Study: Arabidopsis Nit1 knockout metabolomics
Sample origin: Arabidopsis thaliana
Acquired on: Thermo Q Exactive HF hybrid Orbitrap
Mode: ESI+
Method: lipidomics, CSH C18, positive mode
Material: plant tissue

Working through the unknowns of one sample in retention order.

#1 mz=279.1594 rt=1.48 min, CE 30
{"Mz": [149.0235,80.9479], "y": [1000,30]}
Tentatively Dibutyl phthalate, CCCCOC(=O)c1ccccc1C(=O)OCCCC or a related isomer (C16H22O4, [M+H]+). Estimated probability 0.61.
Chance of each structure for C16H22O4 [M+H]+: Dibutyl phthalate, CCCCOC(=O)c1ccccc1C(=O)OCCCC 47% | Diisobutyl phthalate, CC(C)COC(=O)c1ccccc1C(=O)OCC(C)C 5% | Octyl hydrogen phthalate, CCCCCCCCOC(=O)c1ccccc1C(=O)O 4% | something else 44%
Fragment ions: 149.0235 C8H5O3+ (C8H18O lost)

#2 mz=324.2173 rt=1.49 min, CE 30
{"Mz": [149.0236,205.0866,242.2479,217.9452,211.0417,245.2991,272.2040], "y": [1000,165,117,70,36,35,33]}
Likely Dipentyl phthalate, CCCCCOC(=O)c1ccccc1C(=O)OCCCCC or a close isomer (C18H26O4, [M+NH4]+). Likely class: Benzene and substituted derivatives. This scan alone may not settle the call. Estimated probability 0.78.
Fragment ions: 149.0236 C8H5O3+ (C10H25NO lost)

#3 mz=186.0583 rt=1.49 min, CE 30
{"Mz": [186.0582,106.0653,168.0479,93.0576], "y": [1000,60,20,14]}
Ion formula probably C8H12NO2S+. The call may need more than this one scan. Estimated probability 0.71.
Fragment ions: 93.0576 C6H7N+• | 106.0653 C7H8N+ (CH4O2S lost) | 168.0479 C8H10NOS+ (H2O lost) | 186.0582 precursor

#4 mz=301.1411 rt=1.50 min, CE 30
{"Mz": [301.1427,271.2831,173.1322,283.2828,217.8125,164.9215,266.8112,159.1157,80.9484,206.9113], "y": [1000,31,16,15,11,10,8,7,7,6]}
Ion formula C16H22NaO4+; adduct and structure open. Another ion of the same compound would help confirm this.

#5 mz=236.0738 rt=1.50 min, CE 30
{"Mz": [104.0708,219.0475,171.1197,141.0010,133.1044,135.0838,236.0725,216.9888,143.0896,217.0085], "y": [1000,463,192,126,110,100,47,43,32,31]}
Ion formula probably C12H14NO2S+. Another ion of the same compound would help confirm this. Estimated probability 0.67.
Fragment ions: 141.0010 C6H5O2S+ (C6H9N lost) | 219.0475 C12H11O2S+ (NH3 lost) | 236.0725 precursor

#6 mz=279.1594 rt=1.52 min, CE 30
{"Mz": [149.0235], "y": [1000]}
Tentatively Dibutyl phthalate, CCCCOC(=O)c1ccccc1C(=O)OCCCC or a related isomer (C16H22O4, [M+H]+). Estimated probability 0.61.
Chance of each structure for C16H22O4 [M+H]+: Dibutyl phthalate, CCCCOC(=O)c1ccccc1C(=O)OCCCC 47% | Diisobutyl phthalate, CC(C)COC(=O)c1ccccc1C(=O)OCC(C)C 5% | Octyl hydrogen phthalate, CCCCCCCCOC(=O)c1ccccc1C(=O)O 4% | something else 44%
Fragment ions: 149.0235 C8H5O3+ (C8H18O lost)

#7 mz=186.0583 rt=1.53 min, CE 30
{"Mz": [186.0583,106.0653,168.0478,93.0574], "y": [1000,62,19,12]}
Ion formula probably C8H12NO2S+. The call may need more than this one scan. Estimated probability 0.73.
Fragment ions: 93.0574 C6H7N+• | 106.0653 C7H8N+ (CH4O2S lost) | 168.0478 C8H10NOS+ (H2O lost) | 186.0583 precursor

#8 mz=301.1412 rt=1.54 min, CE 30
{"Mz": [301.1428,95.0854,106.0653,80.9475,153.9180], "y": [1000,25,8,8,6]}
Tentatively Dibutyl phthalate, CCCCOC(=O)c1ccccc1C(=O)OCCCC or a related isomer (C16H22O4, [M+Na]+). Another ion of the same compound would help confirm this. Estimated probability 0.54.
Fragment ions: 95.0854 C7H11+ | 301.1428 precursor

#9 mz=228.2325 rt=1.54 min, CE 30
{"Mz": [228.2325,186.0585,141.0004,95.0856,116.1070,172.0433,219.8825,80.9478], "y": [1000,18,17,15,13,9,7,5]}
Ion formula probably C14H30NO+.

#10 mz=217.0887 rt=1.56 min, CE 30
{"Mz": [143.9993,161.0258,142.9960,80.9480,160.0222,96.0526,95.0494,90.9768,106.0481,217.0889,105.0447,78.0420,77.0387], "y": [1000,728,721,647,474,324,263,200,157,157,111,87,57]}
Mass differences fit C4H8 to 161.0258. Low-mass fragments fit 95.0494 C6H7O+. Formula: undetermined. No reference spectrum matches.

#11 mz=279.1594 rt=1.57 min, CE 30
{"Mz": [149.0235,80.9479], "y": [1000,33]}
Tentatively Dibutyl phthalate, CCCCOC(=O)c1ccccc1C(=O)OCCCC or a related isomer (C16H22O4, [M+H]+). Likely class: Benzene and substituted derivatives. Estimated probability 0.61.
Chance of each structure for C16H22O4 [M+H]+: Dibutyl phthalate, CCCCOC(=O)c1ccccc1C(=O)OCCCC 47% | Diisobutyl phthalate, CC(C)COC(=O)c1ccccc1C(=O)OCC(C)C 5% | Octyl hydrogen phthalate, CCCCCCCCOC(=O)c1ccccc1C(=O)O 4% | something else 44%
Fragment ions: 149.0235 C8H5O3+ (C8H18O lost)

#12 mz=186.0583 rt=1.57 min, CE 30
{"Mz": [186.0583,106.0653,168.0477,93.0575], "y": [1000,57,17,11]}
Ion formula probably C8H12NO2S+. The call may need more than this one scan. Estimated probability 0.71.
Fragment ions: 93.0575 C6H7N+• | 106.0653 C7H8N+ (CH4O2S lost) | 168.0477 C8H10NOS+ (H2O lost) | 186.0583 precursor

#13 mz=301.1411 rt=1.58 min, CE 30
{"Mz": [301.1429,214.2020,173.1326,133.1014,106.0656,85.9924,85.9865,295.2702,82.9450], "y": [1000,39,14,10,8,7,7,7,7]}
Ion formula C16H22NaO4+; adduct and structure open. Another ion of the same compound would help confirm this.

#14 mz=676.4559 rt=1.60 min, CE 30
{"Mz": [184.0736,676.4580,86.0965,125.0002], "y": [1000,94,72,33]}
Ion formula probably C35H67NO9P+.
Fragment ions: 86.0965 C5H12N+ | 184.0736 C5H15NO4P+ | 676.4580 precursor

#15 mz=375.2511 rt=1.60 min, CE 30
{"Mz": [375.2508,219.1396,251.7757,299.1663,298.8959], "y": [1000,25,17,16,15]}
Ion formula probably C21H36NaO4+. This scan alone may not settle the call.

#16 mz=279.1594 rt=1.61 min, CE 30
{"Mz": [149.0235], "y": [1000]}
Tentatively Dibutyl phthalate, CCCCOC(=O)c1ccccc1C(=O)OCCCC or a related isomer (C16H22O4, [M+H]+). Estimated probability 0.61.
Chance of each structure for C16H22O4 [M+H]+: Dibutyl phthalate, CCCCOC(=O)c1ccccc1C(=O)OCCCC 47% | Diisobutyl phthalate, CC(C)COC(=O)c1ccccc1C(=O)OCC(C)C 5% | Octyl hydrogen phthalate, CCCCCCCCOC(=O)c1ccccc1C(=O)O 4% | something else 44%
Fragment ions: 149.0235 C8H5O3+ (C8H18O lost)
